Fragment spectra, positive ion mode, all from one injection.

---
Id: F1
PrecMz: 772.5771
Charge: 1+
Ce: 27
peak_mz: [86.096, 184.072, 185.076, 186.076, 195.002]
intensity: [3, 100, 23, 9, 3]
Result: Ion formula C43H81NO8P+; adduct and structure open. Class: Glycerophospholipids. The selected precursor is its M+2 isotope peak. Confidence 0.97. Retention 10.8 min.

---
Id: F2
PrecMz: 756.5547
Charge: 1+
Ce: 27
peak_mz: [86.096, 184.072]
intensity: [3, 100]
label: [null, "C5H15NO4P+"]
Result: C42H79NO8P+; most likely C42H78NO8P as [M+H]+. No structure assigned. Class: Glycerophospholipids. Confidence 0.93. Retention 10.5 min.

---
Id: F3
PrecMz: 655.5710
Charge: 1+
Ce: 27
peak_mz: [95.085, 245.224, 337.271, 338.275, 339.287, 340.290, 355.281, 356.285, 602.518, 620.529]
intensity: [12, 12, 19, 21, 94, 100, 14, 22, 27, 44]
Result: Ion formula C39H76NO6+; adduct and structure open. The selected precursor is its M+1 isotope peak. Retention 11.2 min.

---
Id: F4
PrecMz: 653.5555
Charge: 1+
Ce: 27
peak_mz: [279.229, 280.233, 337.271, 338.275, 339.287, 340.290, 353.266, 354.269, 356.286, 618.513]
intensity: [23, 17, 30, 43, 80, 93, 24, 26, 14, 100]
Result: Ion formula C39H74NO6+; adduct and structure open. The selected precursor is its M+1 isotope peak. Retention 10.5 min.

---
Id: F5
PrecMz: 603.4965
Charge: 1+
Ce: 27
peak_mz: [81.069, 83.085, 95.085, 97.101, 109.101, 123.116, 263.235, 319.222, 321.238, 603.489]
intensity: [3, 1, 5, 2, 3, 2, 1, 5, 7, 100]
label: ["C6H9+", "C6H11+", "C7H11+", "C7H13+", "C8H13+", "C9H15+", "C18H31O+", "C18H32NaO3+", "C18H34NaO3+", "C36H68NaO5+ precursor"]
Result: Ion formula probably C36H68NaO5+. Retention 10.8 min.

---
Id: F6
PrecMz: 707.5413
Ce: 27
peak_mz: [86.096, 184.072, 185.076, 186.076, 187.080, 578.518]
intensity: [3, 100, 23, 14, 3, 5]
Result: Likely the lipid PC 30:0 (C38H76NO8P, [M+H]+). The selected precursor is its M+1 isotope peak. Confidence 0.90. Retention 11.0 min.

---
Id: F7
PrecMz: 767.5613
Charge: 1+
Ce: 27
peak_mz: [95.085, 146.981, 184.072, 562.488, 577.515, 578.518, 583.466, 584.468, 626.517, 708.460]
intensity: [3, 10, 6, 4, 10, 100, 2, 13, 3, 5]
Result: Ion formula probably C40H81NO10P+. The selected precursor is its M+1 isotope peak. Retention 10.7 min.

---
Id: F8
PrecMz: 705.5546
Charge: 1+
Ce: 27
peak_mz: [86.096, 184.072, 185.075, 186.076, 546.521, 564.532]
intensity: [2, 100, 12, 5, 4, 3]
label: [null, "C5H15NO4P+", null, null, null, null]
Result: C38H78N2O7P+; most likely C38H77N2O7P as [M+H]+. No structure assigned. Confidence 0.74. The spectrum may be mixed. Retention 11.2 min.

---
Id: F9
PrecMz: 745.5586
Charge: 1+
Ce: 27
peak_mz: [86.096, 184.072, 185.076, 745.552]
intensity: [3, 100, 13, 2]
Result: Ion formula probably C41H79NO8P+. Retention 10.5 min.

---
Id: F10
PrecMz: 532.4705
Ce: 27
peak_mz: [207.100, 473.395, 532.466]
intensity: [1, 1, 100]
label: [null, "C29H54NaO3+ loss of C3H9N", "C32H63NNaO3+ precursor"]
Result: A weak lead: Cer 32:1;O2, C32H63NO3, [M+Na]+. This ion alone may not settle the call. Confidence 0.70. Retention 10.8 min.

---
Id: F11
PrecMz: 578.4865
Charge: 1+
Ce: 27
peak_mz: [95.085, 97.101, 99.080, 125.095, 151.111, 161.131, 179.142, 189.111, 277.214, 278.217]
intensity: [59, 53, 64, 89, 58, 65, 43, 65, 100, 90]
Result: Low-mass fragments fit 161.131 C12H17+, 151.111 C10H15O+, 125.095 C8H13O+, 99.080 C6H11O+, 97.101 C7H13+, 95.085 C7H11+. Retention 10.6 min.

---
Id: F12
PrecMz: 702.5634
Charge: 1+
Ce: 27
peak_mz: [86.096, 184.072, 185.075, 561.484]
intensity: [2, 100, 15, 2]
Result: Lipid SM 34:2;O2 (C39H77N2O6P, [M+H]+); chains and positions are not fixed. The selected precursor is its M+1 isotope peak. Confidence 0.93. Retention 10.4 min.

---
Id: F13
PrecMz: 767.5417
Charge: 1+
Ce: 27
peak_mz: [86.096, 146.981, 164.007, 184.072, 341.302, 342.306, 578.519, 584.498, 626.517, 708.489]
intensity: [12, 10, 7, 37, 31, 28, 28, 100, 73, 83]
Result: Ion formula C43H77NO8P+; adduct and structure open. Class: Glycerophospholipids. The selected precursor is its M+1 isotope peak. Confidence 0.96. Retention 11.1 min.

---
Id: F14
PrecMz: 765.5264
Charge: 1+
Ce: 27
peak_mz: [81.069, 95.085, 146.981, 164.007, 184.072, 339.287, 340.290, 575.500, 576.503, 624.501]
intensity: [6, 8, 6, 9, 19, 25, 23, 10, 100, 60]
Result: Precursor loses C2H8NO4P to 624.501. Low-mass fragments fit 95.085 C7H11+, 81.069 C6H9+. Retention 10.4 min.

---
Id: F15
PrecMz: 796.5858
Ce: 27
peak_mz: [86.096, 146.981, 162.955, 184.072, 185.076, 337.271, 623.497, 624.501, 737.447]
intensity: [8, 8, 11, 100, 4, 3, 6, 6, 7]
label: ["C5H12N+", null, null, "C5H15NO4P+", null, null, "C34H72O7P+", null, null]
Result: C45H83NO8P+; most likely C45H82NO8P as [M+H]+. No structure assigned. Class: Glycerophospholipids. Confidence 0.85. Retention 11.1 min.

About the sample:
Source: Helicoverpa armigera
MS platform: Thermo Fusion Tribrid Orbitrap
Study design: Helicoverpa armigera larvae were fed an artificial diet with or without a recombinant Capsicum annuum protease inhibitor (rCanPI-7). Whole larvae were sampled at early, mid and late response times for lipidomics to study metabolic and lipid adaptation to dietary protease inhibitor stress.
This injection: medium: artificial diet; material: whole larvae; method: positive mode; treatment: artificial diet (control); time: late response (48 h)
Title: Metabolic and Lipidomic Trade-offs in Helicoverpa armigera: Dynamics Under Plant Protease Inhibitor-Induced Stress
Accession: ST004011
